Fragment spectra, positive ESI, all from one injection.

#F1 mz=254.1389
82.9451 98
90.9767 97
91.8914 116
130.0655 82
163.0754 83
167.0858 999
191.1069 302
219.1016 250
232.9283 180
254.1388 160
Composition C13H20NO4+; not identified further. Retention time: 210 s.

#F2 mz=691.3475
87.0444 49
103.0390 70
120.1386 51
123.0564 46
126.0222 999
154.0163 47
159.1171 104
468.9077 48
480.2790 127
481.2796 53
Low-mass fragments fit 159.1171 C12H15+, 103.0390 C4H7O3+. Retention time: 212 s.

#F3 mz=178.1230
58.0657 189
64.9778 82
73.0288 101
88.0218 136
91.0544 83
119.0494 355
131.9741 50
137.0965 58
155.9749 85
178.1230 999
Composition C11H16NO+; not identified further. Retention time: 212 s.

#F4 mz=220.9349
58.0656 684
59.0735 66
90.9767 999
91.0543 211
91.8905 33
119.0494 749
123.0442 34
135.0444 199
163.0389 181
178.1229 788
No confident match or formula. Retention time: 214 s.

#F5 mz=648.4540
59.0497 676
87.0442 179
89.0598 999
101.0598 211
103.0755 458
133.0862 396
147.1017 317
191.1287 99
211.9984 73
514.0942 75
C30H66NO13+; most likely C30H62O13 as [M+NH4]+. No structure assigned. Likely class: Organooxygen compounds. Estimated probability 0.83. Retention time: 215 s.
Assigned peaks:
  59.0497 C3H7O+
  87.0442 C4H7O2+
  89.0598 C4H9O2+
  101.0598 C5H9O2+
  103.0755 C5H11O2+
  133.0862 C6H13O3+
  147.1017 C7H15O3+
  191.1287 C9H19O4+

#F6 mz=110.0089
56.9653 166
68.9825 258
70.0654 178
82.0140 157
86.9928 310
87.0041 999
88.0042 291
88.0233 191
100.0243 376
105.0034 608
Probably not a sample metabolite as such: magnesium adduct ion, MgC3H4NO2+. Estimated probability 0.94. Retention time: 216 s.

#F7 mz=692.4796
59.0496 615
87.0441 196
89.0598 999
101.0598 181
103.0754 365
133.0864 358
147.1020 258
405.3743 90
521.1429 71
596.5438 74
C32H70NO14+; most likely C32H66O14 as [M+NH4]+. No structure assigned. Estimated probability 0.71. Retention time: 216 s.
Assigned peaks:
  59.0496 C3H7O+
  87.0441 C4H7O2+
  89.0598 C4H9O2+
  101.0598 C5H9O2+
  103.0754 C5H11O2+
  133.0864 C6H13O3+
  147.1020 C7H15O3+

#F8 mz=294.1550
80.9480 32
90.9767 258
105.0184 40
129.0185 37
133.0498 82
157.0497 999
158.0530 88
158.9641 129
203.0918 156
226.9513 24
[M+NH4]+ of C12H20O7, probably Triethyl citrate, CCOC(=O)CC(O)(CC(=O)OCC)C(=O)OCC. Estimated probability 0.89. Retention time: 219 s.
Assigned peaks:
  133.0498 C5H9O4+ (C7H15NO3 lost)
  157.0497 C7H9O4+ (C5H15NO3 lost)
  203.0918 C9H15O5+ (C3H9NO2 lost)
Candidates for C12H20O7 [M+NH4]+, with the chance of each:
  0.89 Triethyl citrate, CCOC(=O)CC(O)(CC(=O)OCC)C(=O)OCC
  0.11 something else

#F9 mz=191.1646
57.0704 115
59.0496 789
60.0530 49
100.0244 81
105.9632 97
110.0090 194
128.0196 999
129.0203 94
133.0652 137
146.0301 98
C10H23O3+; most likely C10H22O3 as [M+H]+. No structure assigned. Much of the strong signal is not assigned to this ion. Retention time: 220 s.

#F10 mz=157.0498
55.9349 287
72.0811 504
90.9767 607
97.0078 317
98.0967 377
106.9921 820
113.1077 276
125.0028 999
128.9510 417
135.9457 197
Unknown. Retention time: 220 s.

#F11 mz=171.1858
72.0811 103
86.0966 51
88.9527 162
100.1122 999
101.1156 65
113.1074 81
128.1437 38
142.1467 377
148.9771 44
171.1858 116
C10H23N2+; most likely C10H22N2 as [M+H]+. No structure assigned. Estimated probability 0.89. Retention time: 220 s.
Assigned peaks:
  72.0811 C4H10N+ (C6H13N lost)
  86.0966 C5H12N+ (C5H11N lost)
  100.1122 C6H14N+ (C4H9N lost)
  113.1074 C6H13N2+ (C4H10 lost)
  171.1858 C10H23N2+ (precursor)
Candidates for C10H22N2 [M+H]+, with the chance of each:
  0.17 N,N,N',N'-tetraethylethene-1,2-diamine, CCN(C=CN(CC)CC)CC
  0.83 something else

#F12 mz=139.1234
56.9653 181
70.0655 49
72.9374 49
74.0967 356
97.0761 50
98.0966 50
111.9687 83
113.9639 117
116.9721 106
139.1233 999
Ion formula probably C8H15N2+. This spectrum alone may not be enough to confirm it. Retention time: 221 s.

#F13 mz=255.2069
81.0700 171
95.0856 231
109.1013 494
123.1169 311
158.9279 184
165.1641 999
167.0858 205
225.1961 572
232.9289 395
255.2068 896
Ion formula probably C14H27N2O2+. Estimated probability 0.85. Retention time: 222 s.
Assigned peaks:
  81.0700 C6H9+ (C8H18N2O2 lost)
  95.0856 C7H11+ (C7H16N2O2 lost)
  109.1013 C8H13+ (C6H14N2O2 lost)
  123.1169 C9H15+ (C5H12N2O2 lost)
  165.1641 C12H21+ (C2H6N2O2 lost)
  225.1961 C13H25N2O+ (CH2O lost)
  255.2068 C14H27N2O2+ (precursor)

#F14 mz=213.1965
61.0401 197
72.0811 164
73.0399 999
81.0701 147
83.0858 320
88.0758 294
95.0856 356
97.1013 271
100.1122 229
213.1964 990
C12H25N2O+; most likely C12H24N2O as [M+H]+. No structure assigned. Estimated probability 0.84. Retention time: 223 s.
Assigned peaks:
  72.0811 C4H10N+ (C8H15NO lost)
  73.0399 C2H5N2O+ (C10H20 lost)
  81.0701 C6H9+ (C6H16N2O lost)
  83.0858 C6H11+ (C6H14N2O lost)
  88.0758 C4H10NO+ (C8H15N lost)
  95.0856 C7H11+ (C5H14N2O lost)
  97.1013 C7H13+ (C5H12N2O lost)
  100.1122 C6H14N+ (C6H11NO lost)
  213.1964 C12H25N2O+ (precursor)

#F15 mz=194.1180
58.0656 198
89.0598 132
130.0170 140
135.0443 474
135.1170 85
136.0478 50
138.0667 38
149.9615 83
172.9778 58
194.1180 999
Ion formula probably C11H16NO2+. Estimated probability 0.62. Retention time: 224 s.
Assigned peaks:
  58.0656 C3H8N+ (C8H8O2 lost)
  135.0443 C8H7O2+ (C3H9N lost)
  135.1170 C10H15+ (CHNO2 lost)
  194.1180 C11H16NO2+ (precursor)
Candidates, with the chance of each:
  0.34 (3-carboxyphenyl)methyl-trimethylazanium, C[N+](C)(C)Cc1cccc(C(=O)O)c1 as [M]+
  0.12 (4-carboxyphenyl)methyl-trimethylazanium, C[N+](C)(C)Cc1ccc(C(=O)O)cc1 as [M]+
  0.05 1,3-Benzodioxolylbutanamine, CCC(N)Cc1ccc2c(c1)OCO2 as [M+H]+
  0.49 something else

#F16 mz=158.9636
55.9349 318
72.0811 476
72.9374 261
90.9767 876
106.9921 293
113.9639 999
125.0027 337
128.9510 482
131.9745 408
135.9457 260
No annotation. Retention time: 225 s.

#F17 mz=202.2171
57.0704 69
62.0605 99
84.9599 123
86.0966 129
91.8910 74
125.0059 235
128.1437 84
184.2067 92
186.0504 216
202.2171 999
C12H28NO+; most likely C12H27NO as [M+H]+. No structure assigned. Retention time: 225 s.

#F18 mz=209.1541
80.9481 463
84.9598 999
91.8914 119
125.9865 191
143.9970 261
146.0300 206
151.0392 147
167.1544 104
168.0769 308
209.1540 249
Ion formula probably C13H21O2+. This scan alone may not settle the call. Much of the strong signal is not assigned to this ion. Retention time: 226 s.

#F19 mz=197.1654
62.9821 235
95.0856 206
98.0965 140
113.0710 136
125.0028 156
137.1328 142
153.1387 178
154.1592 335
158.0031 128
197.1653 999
Ion formula probably C11H21N2O+. Estimated probability 0.70. Retention time: 227 s.
Assigned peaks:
  95.0856 C7H11+ (C4H10N2O lost)
  98.0965 C6H12N+ (C5H9NO lost)
  113.0710 C5H9N2O+ (C6H12 lost)
  137.1328 C10H17+ (CH4N2O lost)
  153.1387 C9H17N2+ (C2H4O lost)
  154.1592 C10H20N+ (HNCO lost)
  197.1653 C11H21N2O+ (precursor)
Candidates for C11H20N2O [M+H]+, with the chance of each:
  0.15 CC(C)=CCCC(C)=CCNC(N)=O (in silico)
  0.85 something else

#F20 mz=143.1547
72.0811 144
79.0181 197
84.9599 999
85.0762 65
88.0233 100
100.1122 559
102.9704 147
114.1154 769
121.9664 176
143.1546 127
C8H19N2+; most likely C8H18N2 as [M+H]+. No structure assigned. Retention time: 229 s.

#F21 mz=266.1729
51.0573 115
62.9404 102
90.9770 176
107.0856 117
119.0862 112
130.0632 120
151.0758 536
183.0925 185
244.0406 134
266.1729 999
Composition C13H25NNaO3+; not identified further. Another ion of the same compound would help confirm this. Retention time: 230 s.

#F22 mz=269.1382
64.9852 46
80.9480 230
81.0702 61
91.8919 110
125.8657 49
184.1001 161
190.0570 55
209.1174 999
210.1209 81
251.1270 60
C14H21O5+; most likely C14H20O5 as [M+H]+. No structure assigned. Estimated probability 0.74. Retention time: 238 s.
Assigned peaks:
  81.0702 C6H9+ (C8H12O5 lost)
  209.1174 C12H17O3+ (C2H4O2 lost)
Candidates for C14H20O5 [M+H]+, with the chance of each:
  0.51 CCCCCc1oc(CCC(=O)O)c(C(=O)O)c1C
  0.49 something else

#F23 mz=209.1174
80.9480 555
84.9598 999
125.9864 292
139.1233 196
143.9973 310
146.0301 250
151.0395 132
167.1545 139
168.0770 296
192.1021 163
Ion formula probably C12H17O3+. This scan alone may not settle the call. Much of the strong signal is not assigned to this ion. Retention time: 238 s.

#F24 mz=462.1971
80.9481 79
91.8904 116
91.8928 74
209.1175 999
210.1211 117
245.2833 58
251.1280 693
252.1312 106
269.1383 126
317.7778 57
Ion formula probably C20H32NO11+. This scan alone may not settle the call. Estimated probability 0.78. Retention time: 239 s.
Assigned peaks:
  209.1175 C12H17O3+
  251.1280 C14H19O4+
  269.1383 C14H21O5+ (C6H11NO6 lost)

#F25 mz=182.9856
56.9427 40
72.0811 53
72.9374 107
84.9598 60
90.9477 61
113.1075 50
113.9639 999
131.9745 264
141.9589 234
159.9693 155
Reads as inorganic or metal-containing ion. Estimated probability 0.80. Retention time: 240 s.

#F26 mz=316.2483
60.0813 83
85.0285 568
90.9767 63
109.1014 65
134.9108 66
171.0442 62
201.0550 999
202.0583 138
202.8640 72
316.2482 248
Composition C17H34NO4+; not identified further. Much of the strong signal is not assigned to this ion. Retention time: 243 s.

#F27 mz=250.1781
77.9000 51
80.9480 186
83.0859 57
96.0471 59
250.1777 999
Composition C13H25NNaO2+; not identified further. Another ion of the same compound would help confirm this. Retention time: 243 s.

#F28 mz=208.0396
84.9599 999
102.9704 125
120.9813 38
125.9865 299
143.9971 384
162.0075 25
Probably not a sample metabolite as such: calcium adduct ion, CaC7H10N3O2+. Estimated probability 0.80. Retention time: 244 s.

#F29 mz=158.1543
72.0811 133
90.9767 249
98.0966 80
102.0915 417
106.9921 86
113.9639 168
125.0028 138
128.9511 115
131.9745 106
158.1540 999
Composition C9H20NO+; not identified further. Retention time: 245 s.

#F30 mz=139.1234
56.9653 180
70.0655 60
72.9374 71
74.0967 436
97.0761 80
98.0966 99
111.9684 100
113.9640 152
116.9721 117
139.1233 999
Ion formula probably C8H15N2+. This scan alone may not settle the call. Estimated probability 0.71. Retention time: 245 s.
Assigned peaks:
  70.0655 C4H8N+ (C4H7N lost)
  74.0967 C4H12N+ (C4H3N lost)
  97.0761 C5H9N2+ (C3H6 lost)
  98.0966 C6H12N+ (C2H3N lost)
  139.1233 C8H15N2+ (precursor)

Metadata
Organism: Homo sapiens
MS platform: Q Exactive
Material: serum
Data set: U19 T1000 Serum Untargeted Metabolomics
Repository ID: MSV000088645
